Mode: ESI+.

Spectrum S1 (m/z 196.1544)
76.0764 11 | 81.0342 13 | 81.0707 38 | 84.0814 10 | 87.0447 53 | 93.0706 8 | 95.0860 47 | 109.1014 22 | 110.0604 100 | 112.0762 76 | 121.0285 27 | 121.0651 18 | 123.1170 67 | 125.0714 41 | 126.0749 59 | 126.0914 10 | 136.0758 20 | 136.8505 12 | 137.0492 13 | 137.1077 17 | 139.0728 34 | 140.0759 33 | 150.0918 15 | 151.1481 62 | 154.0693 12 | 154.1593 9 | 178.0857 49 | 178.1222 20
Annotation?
Low-mass fragments fit 137.1077 C8H13N2+, 76.0764 C3H10NO+. It comes off at 173 s.

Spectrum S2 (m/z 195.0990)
70.0658 67 <C4H8N+> | 72.0815 72 <C4H10N+> | 79.0546 11 | 81.0705 38 | 84.0813 19 | 93.0699 11 | 95.0857 15 | 97.0286 17 | 98.0606 32 | 100.0760 11 | 105.0700 9 | 107.0854 11 | 109.0645 11 <C5H7N3+•> | 109.1015 9 | 120.0810 10 | 123.0801 9 | 123.1166 17 | 124.1123 24 | 127.0728 91 | 133.1008 14 | 139.0728 100 | 151.1119 9 | 154.0737 11 | 167.0694 13 | 168.0783 64 | 169.1337 44 | 179.0808 12 <C7H9N5O+•> | 179.1042 50
Identity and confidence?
Best ion formula, uncertain: C7H11N6O+. This ion alone may not settle the call. Confidence 0.80. It comes off at 175 s.

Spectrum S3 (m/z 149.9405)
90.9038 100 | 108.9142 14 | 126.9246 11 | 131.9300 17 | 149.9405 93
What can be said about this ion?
Likely inorganic or metal-containing ion. Confidence 0.80. It comes off at 176 s.

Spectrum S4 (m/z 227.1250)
70.0658 5 <C4H8N+> | 72.0452 1 | 82.0658 2 | 83.0861 2 | 84.0449 2 | 84.0812 3 <C5H10N+> | 85.0513 2 | 86.0605 2 | 86.0968 3 <C5H12N+> | 109.0512 1 | 127.0729 14 | 128.0569 2 | 139.0728 65 | 140.0804 3 | 151.0726 3 | 153.0776 1 | 153.0890 2 | 167.0818 1 | 167.1041 3 <C6H11N6+ (loss of C2H4O2)> | 169.0832 7 | 177.0889 1 | 182.1543 2 | 185.0922 10 | 191.0815 1 | 195.0992 56 <C7H11N6O+ (loss of CH4O)> | 209.0923 3 | 209.1131 1 | 227.1248 100 <C8H15N6O2+ (precursor)>
What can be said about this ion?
Best ion formula, uncertain: C8H15N6O2+. Confidence 0.51. It comes off at 179 s.

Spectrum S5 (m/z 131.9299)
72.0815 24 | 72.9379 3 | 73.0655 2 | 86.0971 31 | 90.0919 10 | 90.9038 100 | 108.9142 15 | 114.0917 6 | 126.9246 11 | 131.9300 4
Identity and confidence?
Likely inorganic or metal-containing ion. Confidence 0.80. It comes off at 184 s.

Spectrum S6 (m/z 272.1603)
70.0658 100 <C4H8N+> | 72.0815 5 <C4H10N+> | 118.0868 2 | 127.0868 86 <C6H11N2O+> | 128.0706 2 | 155.0815 60 <C7H11N2O2+> | 215.1391 18 <C10H19N2O3+ (loss of C2H3NO)> | 255.1339 3 | 272.1601 11 <C12H22N3O4+ (precursor)>
What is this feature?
Tentatively Gly-Pro-Val, CC(C)C(NC(=O)C1CCCN1C(=O)CN)C(=O)O or a related isomer (C12H21N3O4, [M+H]+). Likely class: Polypeptides. Confidence 0.68. It comes off at 186 s.
Chance of each structure for C12H21N3O4 [M+H]+: Gly-Pro-Val, CC(C)C(NC(=O)C1CCCN1C(=O)CN)C(=O)O, p=0.68; something else, p=0.32

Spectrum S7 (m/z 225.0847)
81.0342 1 <C5H5O+> | 95.0861 3 <C7H11+> | 97.0515 1 | 107.0863 1 <C8H11+> | 109.1014 1 <C8H13+> | 110.0605 3 <C6H8NO+> | 111.0534 2 <C3H8N2NaO+> | 112.0374 9 <C3H7NNaO2+> | 117.0552 1 <C5H9O3+> | 121.1021 1 | 123.0440 3 <C7H7O2+> | 127.0732 5 <C5H12NaO2+ (loss of C3H2N2O2)> | 139.0727 15 <C6H12NaO2+ (loss of C2H2N2O2)> | 153.0889 4 <C7H14NaO2+ (loss of CN2O2)> | 154.0476 20 <C5H9NNaO3+ (loss of C3H5NO)> | 155.0815 2 <C7H11N2O2+ (loss of CH3NaO2)> | 164.0691 2 <C7H11NNaO2+ (loss of CH3NO2)> | 165.0774 1 | 165.0892 7 | 165.1009 1 | 175.0399 1 | 179.1051 6 | 179.1190 3 | 182.0795 7 <C7H13NNaO3+ (loss of HNCO)> | 207.0804 1 | 207.0991 4 | 225.0851 100 <C8H14N2NaO4+ (precursor)>
Identity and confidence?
Best ion formula, uncertain: C8H14N2NaO4+. Confidence 0.54. It comes off at 186 s.

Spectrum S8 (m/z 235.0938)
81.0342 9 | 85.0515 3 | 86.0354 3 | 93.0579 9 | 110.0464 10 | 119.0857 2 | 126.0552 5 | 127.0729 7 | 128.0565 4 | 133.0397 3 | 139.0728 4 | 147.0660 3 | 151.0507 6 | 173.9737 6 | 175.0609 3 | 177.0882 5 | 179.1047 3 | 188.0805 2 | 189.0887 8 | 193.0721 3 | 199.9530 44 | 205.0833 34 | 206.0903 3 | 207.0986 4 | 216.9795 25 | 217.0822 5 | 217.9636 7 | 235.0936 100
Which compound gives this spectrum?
Precursor loses CH2O to 205.0833, CH2O2 to 189.0887. Low-mass fragments fit 126.0552 C6H8NO2+, 81.0342 C5H5O+. It comes off at 189 s.

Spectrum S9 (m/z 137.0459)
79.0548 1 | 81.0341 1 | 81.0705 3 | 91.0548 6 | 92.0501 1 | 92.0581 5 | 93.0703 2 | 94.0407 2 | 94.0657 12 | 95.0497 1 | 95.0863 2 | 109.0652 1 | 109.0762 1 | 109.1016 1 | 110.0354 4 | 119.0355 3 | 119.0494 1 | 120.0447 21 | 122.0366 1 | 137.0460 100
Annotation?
Likely formula C5H4N4O ([M+H]+, ion C5H5N4O+). It comes off at 192 s.

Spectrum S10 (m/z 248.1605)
70.0658 8 <C4H8N+> | 70.9374 3 | 82.0660 3 | 83.0497 6 <C5H7O+> | 84.0450 3 | 86.0606 16 <C4H8NO+> | 90.0555 30 <C3H8NO2+> | 99.0448 5 <C5H7O2+> | 102.0555 4 <C4H8NO2+> | 110.0606 6 <C6H8NO+> | 111.0445 12 <C6H7O2+> | 113.0797 4 | 114.0554 30 <C5H8NO2+> | 117.0554 5 <C5H9O3+> | 122.0606 4 | 127.0736 3 | 128.0711 3 | 129.0549 10 <C6H9O3+> | 138.0550 3 | 140.0713 4 | 146.0807 13 <C6H12NO3+> | 164.0919 5 <C6H14NO4+ (loss of C4H8N2)> | 184.0610 5 | 188.0919 100 <C8H14NO4+ (loss of C2H8N2)> | 203.1029 4 | 206.1019 18
What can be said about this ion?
Best ion formula, uncertain: C10H22N3O4+. Likely class: Carboxylic acids and derivatives. Confidence 0.57. It comes off at 193 s.

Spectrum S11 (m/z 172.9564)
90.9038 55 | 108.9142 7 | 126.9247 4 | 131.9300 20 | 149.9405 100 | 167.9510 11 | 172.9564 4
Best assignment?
Likely inorganic or metal-containing ion. Confidence 0.80. It comes off at 193 s.

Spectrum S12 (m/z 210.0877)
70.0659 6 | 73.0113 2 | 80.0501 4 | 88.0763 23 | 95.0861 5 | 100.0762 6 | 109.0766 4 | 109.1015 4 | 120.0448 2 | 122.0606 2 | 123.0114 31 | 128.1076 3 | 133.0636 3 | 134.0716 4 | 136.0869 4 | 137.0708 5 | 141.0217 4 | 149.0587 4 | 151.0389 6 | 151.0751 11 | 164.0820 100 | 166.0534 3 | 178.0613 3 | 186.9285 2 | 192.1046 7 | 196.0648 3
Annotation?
Precursor loses CH2O2 to 164.0820. Low-mass fragments fit 151.0389 C8H7O3+, 100.0762 C5H10NO+, 88.0763 C4H10NO+. It comes off at 194 s.

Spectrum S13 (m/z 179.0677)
81.0703 2 | 82.0411 1 | 87.0445 2 | 91.0547 3 | 93.0704 2 | 95.0859 1 | 96.8964 1 | 105.0701 2 | 107.0861 1 | 109.0514 2 | 109.0651 1 | 112.0507 4 <C4H6N3O+ (loss of C2HN3)> | 119.0492 4 | 119.0859 2 | 125.0825 1 | 133.0651 2 | 133.1012 2 | 137.0460 52 <C5H5N4O+ (loss of CH2N2)> | 137.0819 2 | 147.0441 7 | 151.0499 5 <C5H5N5O+•> | 152.1072 1 | 155.9333 4 | 161.0710 1 | 161.1077 2 | 161.1324 1 | 162.0408 2 | 179.0675 100 <C6H7N6O+ (precursor)>
Identity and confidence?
Best ion formula, uncertain: C6H7N6O+. Confidence 0.81. It comes off at 195 s.

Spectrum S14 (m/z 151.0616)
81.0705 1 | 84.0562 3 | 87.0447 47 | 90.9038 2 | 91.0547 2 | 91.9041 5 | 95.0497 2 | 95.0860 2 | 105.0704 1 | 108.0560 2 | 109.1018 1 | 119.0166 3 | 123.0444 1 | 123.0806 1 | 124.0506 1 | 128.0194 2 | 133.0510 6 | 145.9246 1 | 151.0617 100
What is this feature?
Best ion formula, uncertain: C6H7N4O+. This scan alone may not settle the call. It comes off at 200 s.

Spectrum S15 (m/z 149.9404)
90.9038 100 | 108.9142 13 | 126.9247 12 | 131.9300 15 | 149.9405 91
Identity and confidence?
Likely inorganic or metal-containing ion. Confidence 0.80. It comes off at 200 s.

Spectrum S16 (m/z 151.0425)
81.0703 3 | 84.0561 5 | 87.0446 100 <C4H7O2+ (loss of CH4OS)> | 90.9036 6 | 91.0548 3 | 91.9041 10 | 95.0496 3 | 95.0860 5 | 105.0703 3 | 107.0861 3 | 108.0560 5 | 109.1014 2 | 119.0164 6 <C4H7O2S+ (loss of CH4O)> | 123.0443 2 | 126.0663 2 | 128.0194 3 | 133.0509 14 | 145.9243 3
What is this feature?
Best ion formula, uncertain: C5H11O3S+. Confidence 0.63. It comes off at 201 s.

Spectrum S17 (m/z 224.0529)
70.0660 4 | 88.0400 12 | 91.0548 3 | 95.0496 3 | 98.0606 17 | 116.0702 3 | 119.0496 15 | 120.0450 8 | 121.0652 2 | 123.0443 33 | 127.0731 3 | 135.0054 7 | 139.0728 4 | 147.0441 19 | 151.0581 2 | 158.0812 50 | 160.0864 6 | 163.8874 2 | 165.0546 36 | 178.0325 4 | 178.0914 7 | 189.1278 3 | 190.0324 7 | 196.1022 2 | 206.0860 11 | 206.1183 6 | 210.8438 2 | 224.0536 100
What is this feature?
Ion formula C8H11NNaO5+; adduct and structure open. This ion alone may not settle the call. It comes off at 203 s.

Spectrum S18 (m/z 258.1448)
72.0451 34 <C3H6NO+> | 73.0484 12 | 74.0607 9 <C3H8NO+> | 86.0606 35 <C4H8NO+> | 114.0553 100 <C5H8NO2+> | 115.0587 63 | 116.0709 8 <C5H10NO2+> | 128.0708 34 <C6H10NO2+> | 131.0815 3 | 138.0551 3 | 145.0972 18 <C6H13N2O2+> | 258.1458 3 <C11H20N3O4+ (precursor)>
What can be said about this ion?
Likely formula C11H19N3O4 ([M+H]+, ion C11H20N3O4+). Likely class: Carboxylic acids and derivatives. Confidence 0.83. It comes off at 217 s.

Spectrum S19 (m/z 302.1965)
72.0451 16 <C3H6NO+> | 81.0705 3 | 84.0814 5 <C5H10N+> | 85.0654 6 <C5H9O+> | 99.0446 3 | 102.0917 4 | 114.0553 100 <C5H8NO2+> | 123.1170 3 | 145.0496 26 <C6H9O4+> | 162.0761 16 <C6H12NO4+> | 202.1074 57 <C9H16NO4+> | 257.1245 21 | 302.1961 72 <C15H28NO5+ (precursor)>
Which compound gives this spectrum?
Tentatively CC1(C)CC(O)CC(C)(C)N1CCOC(=O)CCC(=O)O or a related isomer (C15H27NO5, [M+H]+). Confidence 0.50. It comes off at 223 s.
Chance of each structure for C15H27NO5 [M+H]+: CC1(C)CC(O)CC(C)(C)N1CCOC(=O)CCC(=O)O, p=0.35; something else, p=0.65

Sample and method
Source given for the study: Streptomyces
Mass spectrometer: Q Exactive
Sample metadata: extract: methanol
Dataset: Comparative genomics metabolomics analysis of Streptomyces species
